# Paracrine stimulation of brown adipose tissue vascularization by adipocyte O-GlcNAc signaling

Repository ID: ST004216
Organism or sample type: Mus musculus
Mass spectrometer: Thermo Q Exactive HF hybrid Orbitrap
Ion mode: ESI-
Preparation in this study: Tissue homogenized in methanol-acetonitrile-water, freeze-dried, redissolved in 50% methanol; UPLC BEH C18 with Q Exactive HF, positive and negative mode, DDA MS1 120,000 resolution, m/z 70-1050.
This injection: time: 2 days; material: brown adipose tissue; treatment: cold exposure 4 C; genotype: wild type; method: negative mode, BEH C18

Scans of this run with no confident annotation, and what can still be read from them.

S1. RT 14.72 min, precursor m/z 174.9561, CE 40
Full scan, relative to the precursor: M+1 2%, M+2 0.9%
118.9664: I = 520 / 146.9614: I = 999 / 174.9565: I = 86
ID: Likely calcium adduct ion: CaC3H3O6-. This scan alone may not settle the call.

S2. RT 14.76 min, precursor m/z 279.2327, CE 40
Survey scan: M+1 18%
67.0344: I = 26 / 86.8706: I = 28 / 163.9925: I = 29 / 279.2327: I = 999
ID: Tentative composition C18H31O2-.

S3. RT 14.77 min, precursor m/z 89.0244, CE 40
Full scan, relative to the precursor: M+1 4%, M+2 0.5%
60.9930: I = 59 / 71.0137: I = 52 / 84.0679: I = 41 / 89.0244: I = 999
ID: Likely formula C3H6O3 ([M-H]-, ion C3H5O3-).
Chance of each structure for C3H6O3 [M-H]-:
- 3-methyloxirane-2,2-diol, CC1OC1(O)O 30%
- Dihydroxyacetone, O=C(CO)CO 13%
- Lactic acid, CC(O)C(=O)O 11%
- other 46%
Peaks:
- 60.9930: CHO3-
- 71.0137: C3H3O2-
- 89.0244: precursor

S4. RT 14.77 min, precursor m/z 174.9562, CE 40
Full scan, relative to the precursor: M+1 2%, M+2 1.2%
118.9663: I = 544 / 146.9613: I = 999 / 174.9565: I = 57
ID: Likely calcium adduct ion: CaC3H3O6-. This scan alone may not settle the call.

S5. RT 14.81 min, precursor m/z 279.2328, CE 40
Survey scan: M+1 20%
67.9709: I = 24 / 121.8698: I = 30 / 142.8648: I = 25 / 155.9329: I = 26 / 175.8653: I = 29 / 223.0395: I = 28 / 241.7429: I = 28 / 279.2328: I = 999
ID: Tentative composition C18H31O2-.

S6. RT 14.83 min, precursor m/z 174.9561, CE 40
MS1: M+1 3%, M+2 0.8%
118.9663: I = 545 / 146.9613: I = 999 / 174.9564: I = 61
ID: Reads as inorganic or metal-containing ion.

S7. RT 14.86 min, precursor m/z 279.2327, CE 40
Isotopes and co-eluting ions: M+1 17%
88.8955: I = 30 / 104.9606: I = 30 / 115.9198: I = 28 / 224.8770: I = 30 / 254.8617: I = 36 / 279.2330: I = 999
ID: Tentative composition C18H31O2-.

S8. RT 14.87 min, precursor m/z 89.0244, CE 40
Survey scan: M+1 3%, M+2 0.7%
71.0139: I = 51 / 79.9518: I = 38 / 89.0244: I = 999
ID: Tentatively Dihydroxyacetone, O=C(CO)CO or a related isomer (C3H6O3, [M-H]-). This scan alone may not settle the call.
Chance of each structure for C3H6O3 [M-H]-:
- Dihydroxyacetone, O=C(CO)CO 48%
- Lactic acid, CC(O)C(=O)O 13%
- 3-hydroxypropionic acid, O=C(O)CCO 6%
- other 33%
Peaks:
- 71.0139: C3H3O2-
- 89.0244: precursor

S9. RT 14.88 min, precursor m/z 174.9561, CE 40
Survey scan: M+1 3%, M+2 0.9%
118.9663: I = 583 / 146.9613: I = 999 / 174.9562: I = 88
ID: Reads as inorganic or metal-containing ion.

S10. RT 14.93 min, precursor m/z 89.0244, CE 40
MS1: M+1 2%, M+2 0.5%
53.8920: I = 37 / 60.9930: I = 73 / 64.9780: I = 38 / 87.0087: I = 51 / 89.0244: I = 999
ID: Tentatively Dihydroxyacetone, O=C(CO)CO or a related isomer (C3H6O3, [M-H]-).

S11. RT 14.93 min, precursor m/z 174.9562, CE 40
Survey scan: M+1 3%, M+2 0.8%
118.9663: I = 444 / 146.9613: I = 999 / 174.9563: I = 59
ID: Likely calcium adduct ion: CaC3H3O6-. This scan alone may not settle the call.

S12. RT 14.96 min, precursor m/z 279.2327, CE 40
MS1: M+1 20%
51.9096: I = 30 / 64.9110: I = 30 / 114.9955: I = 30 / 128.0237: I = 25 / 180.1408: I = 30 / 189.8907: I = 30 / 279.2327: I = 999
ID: Tentative composition C18H31O2-.

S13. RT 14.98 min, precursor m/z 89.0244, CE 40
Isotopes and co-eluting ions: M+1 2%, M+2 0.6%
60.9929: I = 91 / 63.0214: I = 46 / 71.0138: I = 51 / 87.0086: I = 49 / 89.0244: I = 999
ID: Likely formula C3H6O3 ([M-H]-, ion C3H5O3-).
Chance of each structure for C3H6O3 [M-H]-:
- Dihydroxyacetone, O=C(CO)CO 22%
- Lactic acid, CC(O)C(=O)O 11%
- other 67%
Peaks:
- 60.9929: CHO3-
- 71.0138: C3H3O2-
- 89.0244: precursor

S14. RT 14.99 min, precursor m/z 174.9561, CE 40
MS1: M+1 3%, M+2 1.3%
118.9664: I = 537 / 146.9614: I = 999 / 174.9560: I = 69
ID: Reads as inorganic or metal-containing ion.
